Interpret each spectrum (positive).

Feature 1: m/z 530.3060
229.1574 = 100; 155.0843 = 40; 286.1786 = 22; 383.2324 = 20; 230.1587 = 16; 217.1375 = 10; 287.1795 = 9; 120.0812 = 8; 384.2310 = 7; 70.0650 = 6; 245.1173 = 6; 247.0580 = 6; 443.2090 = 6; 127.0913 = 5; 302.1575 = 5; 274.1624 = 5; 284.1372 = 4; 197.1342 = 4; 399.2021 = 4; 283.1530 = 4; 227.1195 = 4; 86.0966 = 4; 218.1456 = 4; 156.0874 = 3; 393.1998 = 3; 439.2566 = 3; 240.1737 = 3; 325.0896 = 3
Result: Tentatively CCC(C)C(NC(=O)C1CCCN1C(=O)CNC(=O)C1CCCN1C(=O)C(N)Cc1ccccc1)C(=O)O or a related isomer (C27H39N5O6, [M+H]+). Likely class: Polypeptides. Estimated probability 0.52. Observed at 2.7 min.
Ranked candidates for C27H39N5O6 [M+H]+: CCC(C)C(NC(=O)C1CCCN1C(=O)CNC(=O)C1CCCN1C(=O)C(N)Cc1ccccc1)C(=O)O 0.36; CC(C)CC(NC(=O)C1CCCN1C(=O)CNC(=O)C1CCCN1C(=O)C(N)Cc1ccccc1)C(=O)O (in silico) 0.08; CCC(C)C(NC(=O)C1CCCN1C(=O)C(Cc1ccccc1)NC(=O)C1CCCN1C(=O)CN)C(=O)O 0.04; other 0.52
Peaks: 274.1624 = C13H24NO5+; 247.0580 = C13H11O5+; 245.1173 = C15H17O3+; 229.1574 = C16H21O+; 197.1342 = C15H17+; 155.0843 = C12H11+; 120.0812 = C8H10N+; 70.0650 = C4H8N+

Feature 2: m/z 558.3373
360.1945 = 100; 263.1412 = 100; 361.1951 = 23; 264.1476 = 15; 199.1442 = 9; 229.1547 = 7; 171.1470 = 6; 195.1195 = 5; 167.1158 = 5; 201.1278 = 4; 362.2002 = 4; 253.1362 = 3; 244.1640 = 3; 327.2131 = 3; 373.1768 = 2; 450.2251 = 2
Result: Tentative composition C28H44N7O5+. Another ion of the same compound would help confirm this. Estimated probability 0.74. Observed at 2.7 min.
Peaks: 360.1945 = C19H26N3O4+; 229.1547 = C11H21N2O3+; 199.1442 = C10H19N2O2+

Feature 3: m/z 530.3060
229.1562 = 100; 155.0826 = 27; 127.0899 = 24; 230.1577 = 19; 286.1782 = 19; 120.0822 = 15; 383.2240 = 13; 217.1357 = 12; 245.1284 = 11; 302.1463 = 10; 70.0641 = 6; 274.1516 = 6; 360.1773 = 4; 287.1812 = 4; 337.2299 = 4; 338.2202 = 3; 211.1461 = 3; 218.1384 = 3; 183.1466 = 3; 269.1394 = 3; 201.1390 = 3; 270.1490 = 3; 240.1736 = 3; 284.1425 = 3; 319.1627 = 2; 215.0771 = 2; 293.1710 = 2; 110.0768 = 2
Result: Tentatively CCC(C)C(NC(=O)C1CCCN1C(=O)CNC(=O)C1CCCN1C(=O)C(N)Cc1ccccc1)C(=O)O or a related isomer (C27H39N5O6, [M+H]+). Likely class: Polypeptides. Estimated probability 0.52. Observed at 2.8 min.
Ranked candidates for C27H39N5O6 [M+H]+: CCC(C)C(NC(=O)C1CCCN1C(=O)CNC(=O)C1CCCN1C(=O)C(N)Cc1ccccc1)C(=O)O 0.36; CC(C)CC(NC(=O)C1CCCN1C(=O)CNC(=O)C1CCCN1C(=O)C(N)Cc1ccccc1)C(=O)O (in silico) 0.08; CCC(C)C(NC(=O)C1CCCN1C(=O)C(Cc1ccccc1)NC(=O)C1CCCN1C(=O)CN)C(=O)O 0.04; other 0.52
Peaks: 274.1516 = C10H20N5O4+; 245.1284 = C14H17N2O2+; 217.1357 = C13H17N2O+; 155.0826 = C7H11N2O2+; 120.0822 = C8H10N+; 70.0641 = C4H8N+

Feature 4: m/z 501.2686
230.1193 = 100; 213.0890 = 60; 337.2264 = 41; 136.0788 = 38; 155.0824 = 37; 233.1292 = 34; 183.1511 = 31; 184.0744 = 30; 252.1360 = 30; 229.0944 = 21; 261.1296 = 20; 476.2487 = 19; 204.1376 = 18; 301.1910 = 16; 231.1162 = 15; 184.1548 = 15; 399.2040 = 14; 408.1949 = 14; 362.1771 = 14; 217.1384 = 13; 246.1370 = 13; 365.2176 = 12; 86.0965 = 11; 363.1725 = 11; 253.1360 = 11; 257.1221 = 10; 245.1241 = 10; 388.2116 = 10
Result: Tentative composition C21H37N6O8+. The call may need more than this one scan. Estimated probability 0.63. Observed at 2.9 min.
Peaks: 363.1725 = C15H27N2O8+; 362.1771 = C16H28NO8+; 301.1910 = C18H25N2O2+; 253.1360 = C16H17N2O+; 246.1370 = C12H16N5O+; 245.1241 = C9H17N4O4+; 233.1292 = C13H17N2O2+; 230.1193 = C14H16NO2+; 217.1384 = C7H17N6O2+; 204.1376 = C13H18NO+; 183.1511 = C10H19N2O+; 155.0824 = C7H11N2O2+; 86.0965 = C5H12N+

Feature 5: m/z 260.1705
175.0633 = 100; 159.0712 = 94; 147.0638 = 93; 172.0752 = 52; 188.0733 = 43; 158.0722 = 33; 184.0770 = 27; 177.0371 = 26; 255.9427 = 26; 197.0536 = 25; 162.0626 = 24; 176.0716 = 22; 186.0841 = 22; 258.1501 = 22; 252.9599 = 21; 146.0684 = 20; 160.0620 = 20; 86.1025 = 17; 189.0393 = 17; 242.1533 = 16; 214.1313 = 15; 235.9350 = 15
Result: Reads as calcium adduct ion (CaC15H26N+). A better scan would help confirm this. Estimated probability 0.61. Observed at 3.0 min.

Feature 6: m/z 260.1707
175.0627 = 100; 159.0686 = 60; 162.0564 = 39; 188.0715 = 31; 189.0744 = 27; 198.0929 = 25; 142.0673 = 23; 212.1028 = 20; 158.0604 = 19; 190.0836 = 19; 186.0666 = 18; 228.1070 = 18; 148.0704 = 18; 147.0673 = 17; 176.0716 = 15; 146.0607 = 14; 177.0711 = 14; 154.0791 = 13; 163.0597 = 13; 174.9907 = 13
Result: Reads as calcium adduct ion (CaC15H26N+). A better scan would help confirm this. Estimated probability 0.66. Observed at 3.0 min.

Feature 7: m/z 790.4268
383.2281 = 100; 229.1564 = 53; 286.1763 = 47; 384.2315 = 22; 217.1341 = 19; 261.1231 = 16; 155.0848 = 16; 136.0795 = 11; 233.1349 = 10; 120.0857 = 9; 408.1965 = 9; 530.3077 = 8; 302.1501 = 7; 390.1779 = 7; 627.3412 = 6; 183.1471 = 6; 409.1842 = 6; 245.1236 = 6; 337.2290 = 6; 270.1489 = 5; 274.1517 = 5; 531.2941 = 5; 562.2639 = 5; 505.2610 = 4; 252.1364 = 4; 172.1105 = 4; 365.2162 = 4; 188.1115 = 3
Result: [M+H]+ of C41H55N7O9; probably CCC(C)C(NC(=O)C1CCCN1C(=O)CNC(=O)C1CCCN1C(=O)C(Cc1ccccc1)NC(=O)C1CCCN1C(=O)C(N)Cc1ccc(O)cc1)C(=O)O or a near isomer. Estimated probability 0.70. Observed at 3.0 min.
Ranked candidates for C41H55N7O9 [M+H]+: CCC(C)C(NC(=O)C1CCCN1C(=O)CNC(=O)C1CCCN1C(=O)C(Cc1ccccc1)NC(=O)C1CCCN1C(=O)C(N)Cc1ccc(O)cc1)C(=O)O 0.70; other 0.30
Peaks: 337.2290 = C22H29N2O+; 302.1501 = C16H20N3O3+; 261.1231 = C14H17N2O3+; 245.1236 = C9H17N4O4+; 217.1341 = C13H17N2O+; 155.0848 = C12H11+

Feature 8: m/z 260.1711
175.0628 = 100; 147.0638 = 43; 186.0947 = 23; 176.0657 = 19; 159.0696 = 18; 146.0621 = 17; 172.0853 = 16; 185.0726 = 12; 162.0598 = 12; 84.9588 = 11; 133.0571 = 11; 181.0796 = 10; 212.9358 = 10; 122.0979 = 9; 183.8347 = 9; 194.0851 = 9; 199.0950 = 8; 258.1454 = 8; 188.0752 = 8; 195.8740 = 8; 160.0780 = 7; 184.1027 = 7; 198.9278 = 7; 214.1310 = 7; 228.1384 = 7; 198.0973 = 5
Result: Reads as calcium adduct ion (CaC15H26N+). A better scan would help confirm this. Estimated probability 0.68. Observed at 3.1 min.

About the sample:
Source: Pseudomonas aeruginosa
Mass spectrometer: microTOF LC
Study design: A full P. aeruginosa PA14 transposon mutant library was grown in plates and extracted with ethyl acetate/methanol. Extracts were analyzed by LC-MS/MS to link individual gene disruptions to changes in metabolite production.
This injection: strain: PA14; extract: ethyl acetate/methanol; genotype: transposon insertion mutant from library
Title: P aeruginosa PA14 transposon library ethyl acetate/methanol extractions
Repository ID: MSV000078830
